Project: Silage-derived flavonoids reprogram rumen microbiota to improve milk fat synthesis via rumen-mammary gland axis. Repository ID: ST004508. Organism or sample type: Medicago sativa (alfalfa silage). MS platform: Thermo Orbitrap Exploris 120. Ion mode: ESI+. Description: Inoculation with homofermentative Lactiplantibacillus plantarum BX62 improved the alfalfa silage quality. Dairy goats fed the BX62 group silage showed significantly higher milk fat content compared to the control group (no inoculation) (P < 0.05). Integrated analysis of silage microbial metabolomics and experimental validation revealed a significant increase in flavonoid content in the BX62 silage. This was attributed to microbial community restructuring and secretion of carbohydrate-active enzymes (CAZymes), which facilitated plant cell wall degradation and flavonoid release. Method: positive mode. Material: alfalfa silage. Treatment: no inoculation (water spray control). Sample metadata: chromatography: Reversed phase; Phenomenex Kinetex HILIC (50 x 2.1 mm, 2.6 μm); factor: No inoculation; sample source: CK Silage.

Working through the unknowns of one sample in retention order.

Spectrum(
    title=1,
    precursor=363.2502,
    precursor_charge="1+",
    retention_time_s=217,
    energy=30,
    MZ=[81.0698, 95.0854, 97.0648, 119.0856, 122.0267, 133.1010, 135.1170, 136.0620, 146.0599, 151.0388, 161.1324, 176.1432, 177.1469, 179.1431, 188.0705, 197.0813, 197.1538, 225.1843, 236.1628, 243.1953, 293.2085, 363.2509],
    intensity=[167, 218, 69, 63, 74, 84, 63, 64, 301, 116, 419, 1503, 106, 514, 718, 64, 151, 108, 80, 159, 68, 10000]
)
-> Ion formula probably C20H36NaO4+. Another ion of the same compound would help confirm this.

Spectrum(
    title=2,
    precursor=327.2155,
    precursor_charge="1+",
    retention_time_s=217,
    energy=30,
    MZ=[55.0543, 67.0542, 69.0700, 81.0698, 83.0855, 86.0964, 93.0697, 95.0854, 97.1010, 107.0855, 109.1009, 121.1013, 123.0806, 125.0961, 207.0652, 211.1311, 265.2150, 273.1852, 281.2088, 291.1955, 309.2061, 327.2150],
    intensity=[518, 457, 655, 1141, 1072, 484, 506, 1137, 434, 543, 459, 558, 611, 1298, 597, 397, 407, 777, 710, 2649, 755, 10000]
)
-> Precursor loses H2O to 309.2061, 2 H2O to 291.1955, 3 H2O to 273.1852. Fragments with one fitting formula: 125.0961 C8H13O+, 123.0806 C8H11O+, 121.1013 C9H13+, 109.1009 C8H13+, 107.0855 C8H11+, 97.1010 C7H13+, 95.0854 C7H11+, 93.0697 C7H9+, 86.0964 C5H12N+, 83.0855 C6H11+, 81.0698 C6H9+, 69.0700 C5H9+, 67.0542 C5H7+, 55.0543 C4H7+. Commonly read as 86.0964 (leucine or isoleucine immonium), though other structures fit. No confident formula. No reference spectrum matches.

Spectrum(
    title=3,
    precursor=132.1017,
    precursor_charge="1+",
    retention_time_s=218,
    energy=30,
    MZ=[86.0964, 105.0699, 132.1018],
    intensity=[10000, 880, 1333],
    label=["C5H12N+ (loss of CH2O2)", "", "C6H14NO2+ (precursor)"]
)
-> Tentatively Leucine, CC(C)CC(N)C(=O)O or a related isomer (C6H13NO2, [M+H]+). Likely class: Carboxylic acids and derivatives.
Chance of each structure for C6H13NO2 [M+H]+: Leucine, CC(C)CC(N)C(=O)O 0.61; Isoleucine, CCC(C)C(N)C(=O)O 0.05; none of these 0.34

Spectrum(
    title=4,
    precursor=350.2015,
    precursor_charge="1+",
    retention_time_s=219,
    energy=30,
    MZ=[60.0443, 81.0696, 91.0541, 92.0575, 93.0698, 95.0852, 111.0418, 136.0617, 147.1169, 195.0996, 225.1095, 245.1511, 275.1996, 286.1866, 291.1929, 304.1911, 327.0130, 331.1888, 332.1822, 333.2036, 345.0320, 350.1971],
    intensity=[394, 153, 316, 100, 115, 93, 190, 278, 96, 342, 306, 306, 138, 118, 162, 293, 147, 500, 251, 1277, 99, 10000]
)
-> Fragments with one fitting formula: 147.1169 C11H15+, 136.0617 C5H6N5+, 95.0852 C7H11+, 93.0698 C7H9+, 91.0541 C7H7+, 81.0696 C6H9+, 60.0443 C2H6NO+. Commonly read as 136.0617 (protonated adenine), 91.0541 (benzyl or tropylium), though other structures fit. No confident formula. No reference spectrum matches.

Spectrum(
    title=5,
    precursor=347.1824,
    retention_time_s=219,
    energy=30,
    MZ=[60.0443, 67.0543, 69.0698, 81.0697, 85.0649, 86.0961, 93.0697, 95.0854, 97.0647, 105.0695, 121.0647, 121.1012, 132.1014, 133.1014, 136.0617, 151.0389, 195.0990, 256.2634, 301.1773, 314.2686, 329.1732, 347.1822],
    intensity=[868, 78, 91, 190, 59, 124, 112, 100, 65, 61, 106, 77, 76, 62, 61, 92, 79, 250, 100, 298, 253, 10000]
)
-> Precursor loses H2O to 329.1732, CH2O2 to 301.1773. Fragments with one fitting formula: 136.0617 C5H6N5+, 133.1014 C10H13+, 121.1012 C9H13+, 121.0647 C8H9O+, 105.0695 C8H9+, 97.0647 C6H9O+, 95.0854 C7H11+, 93.0697 C7H9+, 86.0961 C5H12N+, 85.0649 C5H9O+, 81.0697 C6H9+, 69.0698 C5H9+, 67.0543 C5H7+, 60.0443 C2H6NO+. No confident formula. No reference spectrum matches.

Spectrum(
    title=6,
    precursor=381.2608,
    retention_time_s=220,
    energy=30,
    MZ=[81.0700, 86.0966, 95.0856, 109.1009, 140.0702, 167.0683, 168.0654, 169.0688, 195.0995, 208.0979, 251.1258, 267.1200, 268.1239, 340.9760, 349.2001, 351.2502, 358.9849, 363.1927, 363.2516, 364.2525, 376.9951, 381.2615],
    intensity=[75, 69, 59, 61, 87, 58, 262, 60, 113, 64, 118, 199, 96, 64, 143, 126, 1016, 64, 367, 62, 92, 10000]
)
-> Composition C20H38NaO5+; not identified further. This scan alone may not settle the call. The spectrum may be mixed.

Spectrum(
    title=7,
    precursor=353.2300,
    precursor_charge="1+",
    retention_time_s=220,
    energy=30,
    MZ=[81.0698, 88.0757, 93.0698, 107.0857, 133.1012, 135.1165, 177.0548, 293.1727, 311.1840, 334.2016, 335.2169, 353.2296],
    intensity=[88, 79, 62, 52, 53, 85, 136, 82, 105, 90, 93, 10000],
    label=["C6H9+", "", "C7H9+", "C8H11+", "C10H13+", "C10H15+", "", "C15H26NaO4+ (loss of C3H8O)", "C15H28NaO5+ (loss of C3H6)", "", "", "C18H34NaO5+ (precursor)"]
)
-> Composition C18H34NaO5+; not identified further. Another ion of the same compound would help confirm this.

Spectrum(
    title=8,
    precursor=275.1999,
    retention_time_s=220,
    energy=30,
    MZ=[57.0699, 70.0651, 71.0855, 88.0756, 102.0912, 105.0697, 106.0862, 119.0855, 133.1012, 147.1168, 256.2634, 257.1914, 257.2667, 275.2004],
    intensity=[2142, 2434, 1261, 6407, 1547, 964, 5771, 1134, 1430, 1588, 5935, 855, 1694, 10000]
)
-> Fragments with one fitting formula: 147.1168 C11H15+, 133.1012 C10H13+, 119.0855 C9H11+, 105.0697 C8H9+, 71.0855 C5H11+, 70.0651 C4H8N+, 57.0699 C4H9+. Commonly read as 70.0651 (proline immonium), though other structures fit. No confident formula. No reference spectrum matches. The spectrum may be mixed.

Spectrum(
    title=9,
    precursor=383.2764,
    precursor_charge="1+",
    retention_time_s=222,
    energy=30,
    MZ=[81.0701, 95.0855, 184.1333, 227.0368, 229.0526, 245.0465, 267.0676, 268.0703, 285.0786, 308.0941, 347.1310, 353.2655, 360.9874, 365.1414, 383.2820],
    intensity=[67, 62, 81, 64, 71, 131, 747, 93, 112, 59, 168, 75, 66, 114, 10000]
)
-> Fragments with one fitting formula: 95.0855 C7H11+, 81.0701 C6H9+. No confident formula. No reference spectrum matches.

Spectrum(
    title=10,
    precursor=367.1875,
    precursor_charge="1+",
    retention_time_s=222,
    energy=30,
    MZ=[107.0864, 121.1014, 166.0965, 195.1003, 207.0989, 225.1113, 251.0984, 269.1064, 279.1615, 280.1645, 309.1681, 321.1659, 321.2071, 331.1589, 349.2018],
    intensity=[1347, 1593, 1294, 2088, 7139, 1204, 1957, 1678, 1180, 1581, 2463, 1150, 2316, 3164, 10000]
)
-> Composition C18H32KO5+; not identified further. Another ion of the same compound would help confirm this.

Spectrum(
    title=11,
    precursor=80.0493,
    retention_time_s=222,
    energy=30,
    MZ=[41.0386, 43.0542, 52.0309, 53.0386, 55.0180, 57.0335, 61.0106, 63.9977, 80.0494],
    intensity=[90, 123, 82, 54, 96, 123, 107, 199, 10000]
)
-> Ion formula probably C5H6N+.

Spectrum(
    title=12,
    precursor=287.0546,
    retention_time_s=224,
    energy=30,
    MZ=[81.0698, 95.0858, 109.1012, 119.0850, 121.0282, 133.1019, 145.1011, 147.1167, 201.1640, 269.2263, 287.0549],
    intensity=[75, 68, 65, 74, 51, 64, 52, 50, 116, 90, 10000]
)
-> Ion formula probably C15H11O6+. Another ion of the same compound would help confirm this.

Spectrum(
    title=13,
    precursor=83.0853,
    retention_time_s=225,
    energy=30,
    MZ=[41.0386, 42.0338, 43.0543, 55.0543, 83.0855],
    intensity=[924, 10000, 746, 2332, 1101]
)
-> Composition C6H11+; not identified further. May be an in-source fragment. Some main peaks are unassigned, so the spectrum may be mixed.

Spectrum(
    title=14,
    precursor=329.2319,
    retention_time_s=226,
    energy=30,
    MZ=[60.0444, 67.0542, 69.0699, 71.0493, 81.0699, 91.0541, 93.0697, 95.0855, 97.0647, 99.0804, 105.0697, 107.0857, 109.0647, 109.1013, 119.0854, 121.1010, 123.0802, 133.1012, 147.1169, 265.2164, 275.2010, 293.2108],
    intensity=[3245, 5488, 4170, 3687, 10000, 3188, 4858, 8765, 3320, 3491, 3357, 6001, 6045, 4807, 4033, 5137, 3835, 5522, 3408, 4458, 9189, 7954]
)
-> Precursor loses 2 H2O to 293.2108, 3 H2O to 275.2010, CH2O2 + H2O to 265.2164. Fragments with one fitting formula: 121.1010 C9H13+, 119.0854 C9H11+, 109.1013 C8H13+, 109.0647 C7H9O+, 107.0857 C8H11+, 105.0697 C8H9+, 99.0804 C6H11O+, 97.0647 C6H9O+, 95.0855 C7H11+, 93.0697 C7H9+, 91.0541 C7H7+, 81.0699 C6H9+, 71.0493 C4H7O+, 69.0699 C5H9+, 67.0542 C5H7+, 60.0444 C2H6NO+. Commonly read as 91.0541 (benzyl or tropylium), though other structures fit. No confident formula. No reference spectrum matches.

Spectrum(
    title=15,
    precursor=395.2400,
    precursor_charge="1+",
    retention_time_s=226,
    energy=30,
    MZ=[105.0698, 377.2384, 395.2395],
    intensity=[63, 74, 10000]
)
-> Ion formula probably C20H36NaO6+. This scan alone may not settle the call.

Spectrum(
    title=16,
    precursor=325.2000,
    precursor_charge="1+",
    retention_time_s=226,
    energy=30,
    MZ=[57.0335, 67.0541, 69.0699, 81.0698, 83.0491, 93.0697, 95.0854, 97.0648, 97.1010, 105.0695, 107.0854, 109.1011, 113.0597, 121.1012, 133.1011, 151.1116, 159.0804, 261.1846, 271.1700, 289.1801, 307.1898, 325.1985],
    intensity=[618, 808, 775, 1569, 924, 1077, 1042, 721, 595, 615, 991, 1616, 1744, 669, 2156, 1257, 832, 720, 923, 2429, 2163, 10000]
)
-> Precursor loses H2O to 307.1898, 2 H2O to 289.1801, CH2O2 + H2O to 261.1846. Fragments with one fitting formula: 151.1116 C10H15O+, 133.1011 C10H13+, 121.1012 C9H13+, 113.0597 C6H9O2+, 109.1011 C8H13+, 107.0854 C8H11+, 105.0695 C8H9+, 97.1010 C7H13+, 97.0648 C6H9O+, 95.0854 C7H11+, 93.0697 C7H9+, 83.0491 C5H7O+, 81.0698 C6H9+, 69.0699 C5H9+, 67.0541 C5H7+, 57.0335 C3H5O+. No confident formula. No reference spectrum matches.

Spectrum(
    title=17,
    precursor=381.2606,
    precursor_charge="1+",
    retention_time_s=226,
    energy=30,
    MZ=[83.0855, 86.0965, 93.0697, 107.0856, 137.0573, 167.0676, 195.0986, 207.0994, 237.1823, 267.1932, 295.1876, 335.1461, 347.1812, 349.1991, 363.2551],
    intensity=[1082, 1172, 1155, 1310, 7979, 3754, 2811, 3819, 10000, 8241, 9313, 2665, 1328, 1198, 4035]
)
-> Fragments with one fitting formula: 107.0856 C8H11+, 93.0697 C7H9+, 86.0965 C5H12N+, 83.0855 C6H11+. No confident formula. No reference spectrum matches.

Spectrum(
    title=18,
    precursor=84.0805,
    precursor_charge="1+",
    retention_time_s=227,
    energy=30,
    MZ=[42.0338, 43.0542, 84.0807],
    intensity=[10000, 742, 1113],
    label=["C2H4N+ (loss of C3H6)", "C3H7+ (loss of C2H3N)", "C5H10N+ (precursor)"]
)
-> Likely formula C5H9N ([M+H]+, ion C5H10N+). Likely class: Organonitrogen compounds.
Chance of each structure for C5H9N [M+H]+: Isovaleronitrile, CC(C)CC#N 0.32; none of these 0.68

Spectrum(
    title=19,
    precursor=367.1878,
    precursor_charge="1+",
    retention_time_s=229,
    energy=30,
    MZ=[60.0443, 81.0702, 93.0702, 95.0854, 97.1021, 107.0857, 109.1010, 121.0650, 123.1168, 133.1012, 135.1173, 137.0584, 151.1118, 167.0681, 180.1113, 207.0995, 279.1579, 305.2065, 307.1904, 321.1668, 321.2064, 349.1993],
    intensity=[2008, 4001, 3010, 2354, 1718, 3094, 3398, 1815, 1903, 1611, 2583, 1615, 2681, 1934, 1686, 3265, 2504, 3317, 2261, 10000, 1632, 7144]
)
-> Composition C18H32KO5+; not identified further. Another ion of the same compound would help confirm this.

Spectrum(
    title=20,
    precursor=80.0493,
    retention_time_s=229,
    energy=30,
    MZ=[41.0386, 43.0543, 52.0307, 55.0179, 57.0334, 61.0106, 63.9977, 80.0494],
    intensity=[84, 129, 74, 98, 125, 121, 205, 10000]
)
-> Ion formula probably C5H6N+.

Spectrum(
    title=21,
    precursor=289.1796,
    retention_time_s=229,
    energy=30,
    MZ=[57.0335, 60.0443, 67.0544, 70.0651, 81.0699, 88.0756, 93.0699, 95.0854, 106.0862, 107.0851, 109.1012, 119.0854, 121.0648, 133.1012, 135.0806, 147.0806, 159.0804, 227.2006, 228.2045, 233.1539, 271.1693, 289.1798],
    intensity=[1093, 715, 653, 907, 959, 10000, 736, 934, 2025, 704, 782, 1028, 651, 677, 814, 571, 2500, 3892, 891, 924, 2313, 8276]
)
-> Ion formula probably C18H25O3+.

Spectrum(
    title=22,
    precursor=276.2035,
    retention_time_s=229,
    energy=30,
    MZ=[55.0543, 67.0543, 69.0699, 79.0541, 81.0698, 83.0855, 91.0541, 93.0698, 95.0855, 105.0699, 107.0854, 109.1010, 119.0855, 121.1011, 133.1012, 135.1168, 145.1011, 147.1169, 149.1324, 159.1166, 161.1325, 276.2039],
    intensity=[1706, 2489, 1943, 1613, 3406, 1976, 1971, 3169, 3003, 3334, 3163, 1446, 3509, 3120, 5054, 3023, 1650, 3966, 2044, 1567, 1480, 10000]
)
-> Fragments with one fitting formula: 149.1324 C11H17+, 135.1168 C10H15+, 121.1011 C9H13+, 109.1010 C8H13+, 107.0854 C8H11+, 95.0855 C7H11+, 93.0698 C7H9+, 83.0855 C6H11+, 81.0698 C6H9+, 79.0541 C6H7+, 69.0699 C5H9+, 67.0543 C5H7+, 55.0543 C4H7+. No confident formula. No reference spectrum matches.
